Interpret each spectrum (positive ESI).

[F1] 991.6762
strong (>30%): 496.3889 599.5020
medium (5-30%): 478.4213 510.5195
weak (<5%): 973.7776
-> Tentative composition C48H101N2O14P2+. A better scan would help confirm this. (p = 0.84). tR 18.9 min.
Annotated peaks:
  599.5020 = C34H67N2O6+

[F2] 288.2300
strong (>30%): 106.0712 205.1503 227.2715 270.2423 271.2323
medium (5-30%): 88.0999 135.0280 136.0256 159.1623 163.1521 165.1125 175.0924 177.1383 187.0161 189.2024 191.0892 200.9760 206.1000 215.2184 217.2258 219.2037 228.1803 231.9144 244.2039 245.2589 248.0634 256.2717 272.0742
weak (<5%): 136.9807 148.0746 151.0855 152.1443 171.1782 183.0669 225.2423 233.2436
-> Composition C17H31NNaO+; not identified further. Another ion of the same compound would help confirm this. Some main peaks are unassigned, so the spectrum may be mixed. tR 18.9 min.

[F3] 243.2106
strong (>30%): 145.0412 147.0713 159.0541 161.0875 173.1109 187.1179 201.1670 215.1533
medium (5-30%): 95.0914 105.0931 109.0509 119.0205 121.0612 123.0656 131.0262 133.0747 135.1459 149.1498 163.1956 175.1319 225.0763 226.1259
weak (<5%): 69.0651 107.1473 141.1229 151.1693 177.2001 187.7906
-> Composition C18H27+; not identified further. A better scan would help confirm this. Some main peaks are unassigned, so the spectrum may be mixed. tR 18.9 min.

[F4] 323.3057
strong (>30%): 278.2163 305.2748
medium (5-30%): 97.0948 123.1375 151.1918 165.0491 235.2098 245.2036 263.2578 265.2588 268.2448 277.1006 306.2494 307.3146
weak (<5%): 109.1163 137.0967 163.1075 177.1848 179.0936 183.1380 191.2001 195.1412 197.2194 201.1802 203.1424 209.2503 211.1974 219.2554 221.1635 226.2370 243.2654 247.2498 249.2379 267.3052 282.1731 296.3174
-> Composition C20H39N2O+; not identified further. A better scan would help confirm this. Some main peaks are unassigned, so the spectrum may be mixed. tR 19.0 min.

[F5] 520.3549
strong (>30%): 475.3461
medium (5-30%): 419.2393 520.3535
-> Tentative composition C30H51NO4P+. A better scan would help confirm this. Some main peaks are unassigned, so the spectrum may be mixed. tR 19.2 min.

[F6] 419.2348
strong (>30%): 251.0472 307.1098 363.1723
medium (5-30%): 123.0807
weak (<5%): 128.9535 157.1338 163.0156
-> Tentatively CC(C)(C)c1ccc(OP(=O)(O)Oc2ccccc2C(C)(C)C)c(C(C)(C)C)c1 or a related isomer (C24H35O4P, [M+H]+). (p = 0.50). tR 19.2 min.
Possible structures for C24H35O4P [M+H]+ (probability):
  13% CC(C)(C)c1ccc(OP(=O)(O)Oc2ccccc2C(C)(C)C)c(C(C)(C)C)c1
  5% CC(C)(C)c1ccc(OP(=O)(O)Oc2ccc(C(C)(C)C)cc2C(C)(C)C)cc1 (in silico)
  82% other
Annotated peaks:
  123.0807 = C8H11O+
  163.0156 = C5H8O4P+
  251.0472 = C12H12O4P+
  307.1098 = C16H20O4P+
  363.1723 = C20H28O4P+ (loss of C4H8)

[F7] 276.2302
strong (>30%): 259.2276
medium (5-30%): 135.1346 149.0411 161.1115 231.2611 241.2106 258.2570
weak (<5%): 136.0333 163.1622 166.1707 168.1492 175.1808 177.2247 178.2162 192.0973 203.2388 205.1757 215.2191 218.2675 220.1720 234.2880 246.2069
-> Likely the lipid FA 16:1 amide (C16H31NO, [M+Na]+). Another ion of the same compound would help confirm this. (p = 0.84). tR 19.3 min.

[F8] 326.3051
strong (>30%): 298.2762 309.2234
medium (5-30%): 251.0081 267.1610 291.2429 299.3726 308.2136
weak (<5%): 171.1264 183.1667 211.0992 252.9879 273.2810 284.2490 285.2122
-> Tentative composition C20H40NO2+. tR 19.3 min.

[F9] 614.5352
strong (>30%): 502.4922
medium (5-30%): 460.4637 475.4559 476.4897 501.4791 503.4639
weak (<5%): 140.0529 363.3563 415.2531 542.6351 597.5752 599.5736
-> Likely inorganic or metal-containing ion. A better scan would help confirm this. (p = 0.78). tR 19.4 min.

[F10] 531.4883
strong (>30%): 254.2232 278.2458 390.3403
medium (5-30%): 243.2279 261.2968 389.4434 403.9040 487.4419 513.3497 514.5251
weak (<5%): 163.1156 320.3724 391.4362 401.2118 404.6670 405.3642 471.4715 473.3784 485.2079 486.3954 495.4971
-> Tentative composition C34H63N2O2+. A better scan would help confirm this. tR 19.4 min.

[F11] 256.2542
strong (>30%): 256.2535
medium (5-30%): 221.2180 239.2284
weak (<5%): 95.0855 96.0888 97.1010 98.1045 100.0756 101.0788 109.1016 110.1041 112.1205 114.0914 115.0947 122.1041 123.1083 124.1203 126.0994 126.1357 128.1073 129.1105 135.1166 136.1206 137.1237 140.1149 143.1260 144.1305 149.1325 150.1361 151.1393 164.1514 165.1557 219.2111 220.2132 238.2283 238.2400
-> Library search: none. No confident formula. Mass differences fit NH3 to 239.2284, H2O + NH3 to 221.2180. tR 19.4 min.

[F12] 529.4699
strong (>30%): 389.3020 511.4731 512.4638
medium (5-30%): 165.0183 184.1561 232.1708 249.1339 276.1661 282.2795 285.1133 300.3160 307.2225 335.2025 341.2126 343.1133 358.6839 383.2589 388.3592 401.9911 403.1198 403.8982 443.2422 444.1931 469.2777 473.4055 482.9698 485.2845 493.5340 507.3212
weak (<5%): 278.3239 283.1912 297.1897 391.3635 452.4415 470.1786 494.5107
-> Tentative composition C32H62N2NaO2+. Another ion of the same compound would help confirm this. Some main peaks are unassigned, so the spectrum may be mixed. tR 19.4 min.

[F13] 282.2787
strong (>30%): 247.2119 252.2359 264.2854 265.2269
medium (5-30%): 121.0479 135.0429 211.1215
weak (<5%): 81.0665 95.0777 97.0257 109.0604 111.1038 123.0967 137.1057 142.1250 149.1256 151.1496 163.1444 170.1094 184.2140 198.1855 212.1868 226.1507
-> Tentative composition C18H36NO+. A better scan would help confirm this. Some main peaks are unassigned, so the spectrum may be mixed. tR 19.5 min.

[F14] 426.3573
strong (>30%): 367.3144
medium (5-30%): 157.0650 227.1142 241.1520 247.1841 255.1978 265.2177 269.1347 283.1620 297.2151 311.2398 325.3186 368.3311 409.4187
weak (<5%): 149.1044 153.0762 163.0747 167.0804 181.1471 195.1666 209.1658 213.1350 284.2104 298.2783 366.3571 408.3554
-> Tentative composition C25H48NO4+. A better scan would help confirm this. tR 19.5 min.

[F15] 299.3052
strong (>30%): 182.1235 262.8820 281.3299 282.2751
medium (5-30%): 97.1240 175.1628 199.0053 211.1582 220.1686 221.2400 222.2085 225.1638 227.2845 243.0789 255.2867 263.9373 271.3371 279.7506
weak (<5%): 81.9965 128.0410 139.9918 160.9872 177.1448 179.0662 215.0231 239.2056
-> Composition C18H39N2O+; not identified further. A better scan would help confirm this. Some main peaks are unassigned, so the spectrum may be mixed. tR 19.5 min.

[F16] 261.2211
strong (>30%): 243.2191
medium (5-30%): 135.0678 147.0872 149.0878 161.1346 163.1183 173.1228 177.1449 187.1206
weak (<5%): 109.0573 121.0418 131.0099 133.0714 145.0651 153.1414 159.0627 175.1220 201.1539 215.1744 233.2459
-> Composition C18H29O+; not identified further. A better scan would help confirm this. Some main peaks are unassigned, so the spectrum may be mixed. tR 19.6 min.

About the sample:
Organism: Homo sapiens
Acquired on: LTQ Orbitrap Velos
Time: 18 hours
Method: lipidomics, positive mode
Material: Calu-3 2B4 cells
Treatment: mock infection
Dataset: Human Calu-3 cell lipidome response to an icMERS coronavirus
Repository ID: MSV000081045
